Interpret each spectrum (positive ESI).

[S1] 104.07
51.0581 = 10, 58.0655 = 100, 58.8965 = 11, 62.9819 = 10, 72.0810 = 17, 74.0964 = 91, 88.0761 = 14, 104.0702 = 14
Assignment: Small ions: 88.0761 C4H10NO+, 72.0810 C4H10N+, 58.0655 C3H8N+. Observed at 20.8 min.

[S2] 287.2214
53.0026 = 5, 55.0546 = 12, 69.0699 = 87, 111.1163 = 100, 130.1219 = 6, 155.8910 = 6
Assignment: Small ions: 69.0699 C5H9+, 55.0546 C4H7+. Observed at 24.0 min.

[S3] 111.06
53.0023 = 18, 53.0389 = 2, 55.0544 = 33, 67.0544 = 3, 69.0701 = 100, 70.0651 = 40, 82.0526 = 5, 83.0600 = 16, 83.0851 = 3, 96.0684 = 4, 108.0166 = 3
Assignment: No confident match or formula. Observed at 18.8 min.

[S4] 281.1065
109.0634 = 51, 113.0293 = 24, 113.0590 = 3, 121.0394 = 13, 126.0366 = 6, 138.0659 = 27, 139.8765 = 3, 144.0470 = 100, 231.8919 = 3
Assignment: Small ions: 138.0659 C6H8N3O+, 121.0394 C6H5N2O+. Observed at 17.9 min.

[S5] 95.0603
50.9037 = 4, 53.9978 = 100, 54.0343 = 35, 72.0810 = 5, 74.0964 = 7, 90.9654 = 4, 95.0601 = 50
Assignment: Small ions: 54.0343 C3H4N+. Observed at 23.2 min.

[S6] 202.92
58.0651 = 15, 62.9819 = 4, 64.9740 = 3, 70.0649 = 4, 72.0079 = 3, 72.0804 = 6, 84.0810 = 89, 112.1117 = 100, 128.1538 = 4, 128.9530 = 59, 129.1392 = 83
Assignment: No confident match or formula. Observed at 22.0 min.

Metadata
Species: Homo sapiens
Instrument: Q Exactive
Run details: method: pHILIC, Q Exactive, positive mode MS/MS; smoking: NonSmoker; clinical group: resistant hypertension patients; material: urine; extract: chloroform/methanol/water (1:3:1)
Title: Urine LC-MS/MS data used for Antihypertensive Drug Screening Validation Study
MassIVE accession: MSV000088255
